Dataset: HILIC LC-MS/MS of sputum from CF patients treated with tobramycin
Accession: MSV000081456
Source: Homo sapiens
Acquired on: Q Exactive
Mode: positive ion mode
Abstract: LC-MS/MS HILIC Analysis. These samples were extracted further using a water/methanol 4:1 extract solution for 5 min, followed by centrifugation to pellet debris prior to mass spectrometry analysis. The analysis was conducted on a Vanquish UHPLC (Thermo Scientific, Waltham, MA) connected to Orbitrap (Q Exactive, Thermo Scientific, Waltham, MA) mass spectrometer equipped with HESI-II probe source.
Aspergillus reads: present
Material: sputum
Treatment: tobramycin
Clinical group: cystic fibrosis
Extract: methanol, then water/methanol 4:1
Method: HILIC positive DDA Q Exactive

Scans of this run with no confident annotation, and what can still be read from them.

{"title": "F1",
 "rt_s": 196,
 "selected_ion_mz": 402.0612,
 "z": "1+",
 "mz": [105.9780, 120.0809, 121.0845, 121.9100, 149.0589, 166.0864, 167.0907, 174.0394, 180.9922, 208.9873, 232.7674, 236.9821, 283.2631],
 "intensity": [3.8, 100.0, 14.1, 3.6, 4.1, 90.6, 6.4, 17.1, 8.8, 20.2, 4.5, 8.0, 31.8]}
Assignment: Fragments with one fitting formula: 166.0864 C9H12NO2+, 120.0809 C8H10N+. Possible markers: 120.0809 (phenylalanine immonium). Formula: undetermined. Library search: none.

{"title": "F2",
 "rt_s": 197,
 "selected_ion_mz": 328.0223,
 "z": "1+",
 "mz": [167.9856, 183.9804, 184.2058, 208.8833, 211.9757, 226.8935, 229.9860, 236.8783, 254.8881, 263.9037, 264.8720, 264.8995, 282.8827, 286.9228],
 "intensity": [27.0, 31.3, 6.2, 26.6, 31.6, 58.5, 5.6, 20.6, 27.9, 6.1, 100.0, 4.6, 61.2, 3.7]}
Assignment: Reads as inorganic or metal-containing ion. Confidence 0.80.

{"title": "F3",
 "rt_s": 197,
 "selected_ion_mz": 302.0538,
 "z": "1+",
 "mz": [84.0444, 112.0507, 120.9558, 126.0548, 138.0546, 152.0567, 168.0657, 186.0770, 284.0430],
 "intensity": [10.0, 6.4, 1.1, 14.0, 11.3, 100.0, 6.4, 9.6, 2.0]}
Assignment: Best ion formula, uncertain: C8H16NO9S+. This scan alone may not settle the call.

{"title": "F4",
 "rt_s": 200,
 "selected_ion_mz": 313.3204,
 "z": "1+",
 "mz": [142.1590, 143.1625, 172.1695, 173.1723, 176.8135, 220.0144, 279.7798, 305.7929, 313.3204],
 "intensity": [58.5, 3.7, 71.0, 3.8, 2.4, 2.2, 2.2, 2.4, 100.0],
 "label": ["C9H20N+", "", "C10H22NO+", "", "", "", "", "", "precursor"]}
Assignment: Best ion formula, uncertain: C19H41N2O+. This scan alone may not settle the call. Confidence 0.81.

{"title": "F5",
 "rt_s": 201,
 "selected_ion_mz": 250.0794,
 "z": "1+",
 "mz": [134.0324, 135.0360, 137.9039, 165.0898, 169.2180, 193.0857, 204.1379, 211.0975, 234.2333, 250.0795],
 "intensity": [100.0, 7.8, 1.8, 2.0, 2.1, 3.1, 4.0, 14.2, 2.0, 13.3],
 "label": ["C4H5N3NaO+", "", "", "", "", "", "", "", "", "precursor"]}
Assignment: Tentatively Deoxycytidine, N=c1ccn(C2CC(O)C(CO)O2)c(O)n1 (C9H13N3O4, [M+Na]+). Confidence 0.62.
Structure candidates for C9H13N3O4 [M+Na]+, most likely first: Deoxycytidine, N=c1ccn(C2CC(O)C(CO)O2)c(O)n1, p=0.62; CC1OC(n2ccc(N)nc2=O)C(O)C1O, p=0.04; other, p=0.34

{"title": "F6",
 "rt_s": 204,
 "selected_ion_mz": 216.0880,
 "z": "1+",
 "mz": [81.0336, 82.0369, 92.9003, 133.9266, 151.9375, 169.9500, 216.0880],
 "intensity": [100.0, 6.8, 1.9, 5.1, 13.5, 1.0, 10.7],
 "label": ["C5H5O+", "", "", "", "", "", "precursor"]}
Assignment: Likely kinetin, c1coc(CNc2[nH]cnc3ncnc2-3)c1 or a close isomer (C10H9N5O, [M+H]+). Likely class: Imidazopyrimidines. Confidence 0.80.
Structure candidates for C10H9N5O [M+H]+, most likely first: kinetin, c1coc(CNc2[nH]cnc3ncnc2-3)c1, p=0.38; N-(furan-2-ylmethyl)-1H-pyrazolo[5,4-d]pyrimidin-4-amine, c1coc(CN=c2ncnc3[nH][nH]cc2-3)c1, p=0.04; 3-(furan-2-ylmethyl)-7H-purin-6-imine, N=c1ncn(Cc2ccco2)c2nc[nH]c12, p=0.04; other, p=0.54

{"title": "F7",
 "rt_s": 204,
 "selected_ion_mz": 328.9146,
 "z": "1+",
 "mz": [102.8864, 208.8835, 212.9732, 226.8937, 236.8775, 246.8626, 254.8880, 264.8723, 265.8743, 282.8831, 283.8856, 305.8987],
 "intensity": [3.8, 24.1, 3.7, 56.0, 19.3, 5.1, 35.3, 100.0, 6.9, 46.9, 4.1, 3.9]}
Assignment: Reads as inorganic or metal-containing ion. Confidence 0.80.

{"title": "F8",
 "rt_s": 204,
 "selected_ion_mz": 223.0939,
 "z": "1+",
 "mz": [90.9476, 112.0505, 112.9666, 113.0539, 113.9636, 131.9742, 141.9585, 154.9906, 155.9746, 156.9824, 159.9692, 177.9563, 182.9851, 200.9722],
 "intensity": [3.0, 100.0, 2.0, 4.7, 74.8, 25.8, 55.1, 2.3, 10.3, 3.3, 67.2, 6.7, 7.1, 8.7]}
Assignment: The ion is C8H11N6O2+. Much of the strong signal is not assigned to this ion.

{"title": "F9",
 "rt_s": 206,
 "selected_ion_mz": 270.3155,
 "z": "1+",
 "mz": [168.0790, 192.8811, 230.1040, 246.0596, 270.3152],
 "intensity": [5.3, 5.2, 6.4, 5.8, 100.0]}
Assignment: The ion is C18H40N+.

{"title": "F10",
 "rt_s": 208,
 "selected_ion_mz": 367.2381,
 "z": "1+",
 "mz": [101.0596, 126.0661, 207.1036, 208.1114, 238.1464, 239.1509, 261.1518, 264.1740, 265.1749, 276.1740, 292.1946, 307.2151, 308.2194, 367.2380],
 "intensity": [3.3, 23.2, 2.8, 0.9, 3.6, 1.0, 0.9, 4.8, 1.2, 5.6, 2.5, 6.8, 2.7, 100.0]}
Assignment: The ion is C23H31N2O2+.

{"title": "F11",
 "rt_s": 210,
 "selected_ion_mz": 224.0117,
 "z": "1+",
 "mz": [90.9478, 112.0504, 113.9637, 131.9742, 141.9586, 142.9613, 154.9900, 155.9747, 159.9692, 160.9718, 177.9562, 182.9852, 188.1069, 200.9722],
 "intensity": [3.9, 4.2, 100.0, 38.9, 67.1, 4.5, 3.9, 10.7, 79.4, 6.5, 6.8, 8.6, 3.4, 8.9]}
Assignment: Reads as inorganic or metal-containing ion. Confidence 0.80.

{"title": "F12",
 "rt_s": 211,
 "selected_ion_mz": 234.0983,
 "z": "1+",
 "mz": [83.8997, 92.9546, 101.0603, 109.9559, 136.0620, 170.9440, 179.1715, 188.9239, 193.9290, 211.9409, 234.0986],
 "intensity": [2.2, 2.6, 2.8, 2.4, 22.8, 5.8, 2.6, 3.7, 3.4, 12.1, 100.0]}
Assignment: Best ion formula, uncertain: C10H12N5O2+. This scan alone may not settle the call.

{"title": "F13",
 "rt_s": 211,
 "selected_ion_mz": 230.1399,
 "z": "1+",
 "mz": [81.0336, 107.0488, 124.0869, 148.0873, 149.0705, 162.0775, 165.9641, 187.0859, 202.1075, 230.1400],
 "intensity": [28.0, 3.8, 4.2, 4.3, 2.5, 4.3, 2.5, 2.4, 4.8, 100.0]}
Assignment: Best ion formula, uncertain: C12H16N5+. This scan alone may not settle the call.

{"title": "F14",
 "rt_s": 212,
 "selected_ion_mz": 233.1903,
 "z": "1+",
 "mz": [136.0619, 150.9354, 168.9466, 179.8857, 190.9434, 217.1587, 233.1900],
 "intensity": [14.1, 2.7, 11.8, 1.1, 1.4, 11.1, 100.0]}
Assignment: Best ion formula, uncertain: C16H25O+. This scan alone may not settle the call.

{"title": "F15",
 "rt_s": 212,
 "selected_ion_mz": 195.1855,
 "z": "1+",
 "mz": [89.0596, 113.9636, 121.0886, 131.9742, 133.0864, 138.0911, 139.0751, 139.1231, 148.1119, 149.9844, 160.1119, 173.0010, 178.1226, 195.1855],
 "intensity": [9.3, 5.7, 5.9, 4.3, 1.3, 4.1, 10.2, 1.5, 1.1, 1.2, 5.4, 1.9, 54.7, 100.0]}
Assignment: Formula: undetermined. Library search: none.

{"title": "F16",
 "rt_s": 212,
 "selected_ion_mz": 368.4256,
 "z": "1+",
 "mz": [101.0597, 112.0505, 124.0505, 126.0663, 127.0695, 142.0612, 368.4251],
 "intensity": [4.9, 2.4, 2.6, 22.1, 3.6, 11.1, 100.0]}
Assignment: Best ion formula, uncertain: C25H54N+. This scan alone may not settle the call.

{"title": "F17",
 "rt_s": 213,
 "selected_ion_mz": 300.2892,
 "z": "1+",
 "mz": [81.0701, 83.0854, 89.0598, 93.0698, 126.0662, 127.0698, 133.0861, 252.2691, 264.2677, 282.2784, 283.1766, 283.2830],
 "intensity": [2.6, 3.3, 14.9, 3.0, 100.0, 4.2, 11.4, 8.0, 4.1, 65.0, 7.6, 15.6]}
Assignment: C18H38NO2+; most likely C18H37NO2 as [M+H]+. No structure assigned.

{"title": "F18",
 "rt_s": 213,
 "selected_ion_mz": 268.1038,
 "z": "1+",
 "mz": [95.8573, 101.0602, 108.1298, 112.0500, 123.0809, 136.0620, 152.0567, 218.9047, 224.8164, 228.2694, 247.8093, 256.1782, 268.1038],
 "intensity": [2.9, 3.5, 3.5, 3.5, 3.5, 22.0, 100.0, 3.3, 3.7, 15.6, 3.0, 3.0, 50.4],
 "label": ["", "", "", "", "", "C5H6N5+", "C5H6N5O+", "", "", "", "", "", "precursor"]}
Assignment: C10H14N5O4+; most likely C10H13N5O4 as [M+H]+. No structure assigned. Confidence 0.80.
Structure candidates for C10H13N5O4 [M+H]+, most likely first: Nc1nc(=O)c2ncn(C3OC(CO)CC3O)c2[nH]1, p=0.09; 2'-Deoxyguanosine, N=c1nc(O)c2ncn(C3CC(O)C(CO)O3)c2[nH]1, p=0.05; 8-Oxo-2-deoxyadenosine, Nc1ncnc2c1[nH]c(=O)n2C1CC(O)C(CO)O1, p=0.03; other, p=0.83

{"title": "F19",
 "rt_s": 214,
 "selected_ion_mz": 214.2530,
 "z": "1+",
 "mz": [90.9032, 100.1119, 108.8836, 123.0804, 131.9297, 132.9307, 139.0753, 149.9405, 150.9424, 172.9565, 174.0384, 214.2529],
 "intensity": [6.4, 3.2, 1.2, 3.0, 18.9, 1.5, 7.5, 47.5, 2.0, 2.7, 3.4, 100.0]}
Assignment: Best ion formula, uncertain: C14H32N+.

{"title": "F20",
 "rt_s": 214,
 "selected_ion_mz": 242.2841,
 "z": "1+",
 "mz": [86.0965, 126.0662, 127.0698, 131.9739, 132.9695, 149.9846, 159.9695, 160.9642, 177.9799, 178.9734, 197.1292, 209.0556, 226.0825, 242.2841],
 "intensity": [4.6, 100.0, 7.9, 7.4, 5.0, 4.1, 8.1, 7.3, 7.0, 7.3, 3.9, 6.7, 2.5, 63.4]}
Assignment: Best ion formula, uncertain: C16H36N+. This scan alone may not settle the call. Much of the strong signal is not assigned to this ion.

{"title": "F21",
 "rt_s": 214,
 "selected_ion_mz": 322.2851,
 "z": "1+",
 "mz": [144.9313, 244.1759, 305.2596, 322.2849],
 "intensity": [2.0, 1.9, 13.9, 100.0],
 "label": ["", "", "C19H33N2O+ (loss of NH3)", "precursor"]}
Assignment: C19H36N3O+; most likely C19H35N3O as [M+H]+. No structure assigned. Confidence 0.85.
Structure candidates for C19H35N3O [M+H]+, most likely first: CC(C)CN1CCC(CNC(=O)C2CC3CCCC(C2)C3N)C1, p=0.06; CCCN1CCC(CNC(=O)C2CC3CCCC(C2)C3N)CC1, p=0.04; CCN1CCC(CCNC(=O)C2CC3CCCC(C2)C3N)CC1, p=0.03; other, p=0.87

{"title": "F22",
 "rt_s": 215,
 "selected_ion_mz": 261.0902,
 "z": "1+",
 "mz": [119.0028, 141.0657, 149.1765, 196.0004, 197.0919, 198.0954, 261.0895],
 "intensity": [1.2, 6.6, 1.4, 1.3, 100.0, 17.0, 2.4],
 "label": ["", "C6H9N2O2+", "", "", "C9H13N2O3+ (loss of CH4OS)", "", "precursor"]}
Assignment: Best ion formula, uncertain: C10H17N2O4S+. Confidence 0.59.

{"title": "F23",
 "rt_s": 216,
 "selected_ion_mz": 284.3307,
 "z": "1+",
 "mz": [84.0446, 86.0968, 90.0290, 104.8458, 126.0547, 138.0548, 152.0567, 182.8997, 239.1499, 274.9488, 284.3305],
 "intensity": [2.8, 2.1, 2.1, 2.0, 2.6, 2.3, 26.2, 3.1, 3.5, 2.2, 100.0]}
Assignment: Fragments with one fitting formula: 86.0968 C5H12N+, 84.0446 C4H6NO+. Formula: undetermined. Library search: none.

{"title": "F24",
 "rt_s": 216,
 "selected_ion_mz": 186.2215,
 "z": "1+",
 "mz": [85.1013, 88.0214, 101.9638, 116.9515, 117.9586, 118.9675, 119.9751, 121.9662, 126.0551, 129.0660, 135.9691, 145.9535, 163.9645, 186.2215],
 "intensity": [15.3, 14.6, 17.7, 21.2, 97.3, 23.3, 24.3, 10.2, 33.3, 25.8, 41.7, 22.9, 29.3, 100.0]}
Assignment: Best ion formula, uncertain: C12H28N+. This scan alone may not settle the call. Much of the strong signal is not assigned to this ion.

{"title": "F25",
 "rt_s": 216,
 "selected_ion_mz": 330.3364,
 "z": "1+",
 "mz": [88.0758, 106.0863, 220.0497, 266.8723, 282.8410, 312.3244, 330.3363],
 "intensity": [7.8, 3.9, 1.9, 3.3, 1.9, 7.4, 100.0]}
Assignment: The ion is C20H44NO2+.

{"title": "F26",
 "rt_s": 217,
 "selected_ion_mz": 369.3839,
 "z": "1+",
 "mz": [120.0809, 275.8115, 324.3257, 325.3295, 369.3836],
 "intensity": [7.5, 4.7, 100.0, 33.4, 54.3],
 "label": ["", "", "C21H42NO+ (loss of C2H7N)", "", "precursor"]}
Assignment: C23H49N2O+; most likely C23H48N2O as [M+H]+. No structure assigned. Confidence 0.78.
Structure candidates for C23H48N2O [M+H]+, most likely first: Stearamidopropyl dimethylamine, CCCCCCCCCCCCCCCCCC(=O)NCCCN(C)C, p=0.41; N-[3-(dimethylamino)propyl]-16-methylheptadecanamide, CC(C)CCCCCCCCCCCCCCC(=O)NCCCN(C)C, p=0.15; N-[1-(dimethylamino)propan-2-yl]octadecanamide, CCCCCCCCCCCCCCCCCC(=O)NC(C)CN(C)C, p=0.05; other, p=0.39

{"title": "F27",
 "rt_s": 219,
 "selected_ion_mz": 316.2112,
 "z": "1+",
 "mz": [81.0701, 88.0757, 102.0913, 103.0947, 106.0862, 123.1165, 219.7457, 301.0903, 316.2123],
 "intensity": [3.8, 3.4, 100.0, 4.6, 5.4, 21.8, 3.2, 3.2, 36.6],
 "label": ["", "", "C5H12NO+", "", "C4H12NO2+", "C9H15+", "", "", "precursor"]}
Assignment: C16H30NO5+; most likely C16H29NO5 as [M+H]+. No structure assigned. Confidence 0.89.
Structure candidates for C16H29NO5 [M+H]+, most likely first: COC(=O)CCC(=O)OCCN1C(C)(C)CC(O)CC1(C)C, p=0.11; CC1(C)CC(OC(=O)CCCC(=O)O)CC(C)(C)N1CCO (in silico), p=0.03; COC(=O)CCC(=O)OC1CC(C)(C)N(CCO)C(C)(C)C1 (in silico), p=0.03; other, p=0.83

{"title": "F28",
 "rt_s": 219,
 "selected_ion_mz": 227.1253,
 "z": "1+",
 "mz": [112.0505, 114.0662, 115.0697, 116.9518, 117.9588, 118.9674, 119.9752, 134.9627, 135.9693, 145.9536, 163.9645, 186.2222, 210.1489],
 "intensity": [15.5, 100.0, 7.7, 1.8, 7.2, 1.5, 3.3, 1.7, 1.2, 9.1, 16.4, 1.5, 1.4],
 "label": ["C4H6N3O+", "C4H8N3O+", "", "", "", "", "", "", "", "", "", "", ""]}
Assignment: Best ion formula, uncertain: C8H15N6O2+. Confidence 0.54.

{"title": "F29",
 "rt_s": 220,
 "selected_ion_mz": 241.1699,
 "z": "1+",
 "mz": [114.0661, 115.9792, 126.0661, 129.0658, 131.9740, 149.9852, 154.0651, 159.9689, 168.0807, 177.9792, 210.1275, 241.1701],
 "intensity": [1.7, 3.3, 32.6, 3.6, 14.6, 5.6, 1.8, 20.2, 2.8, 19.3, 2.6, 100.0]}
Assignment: The ion is C16H21N2+. This scan alone may not settle the call.
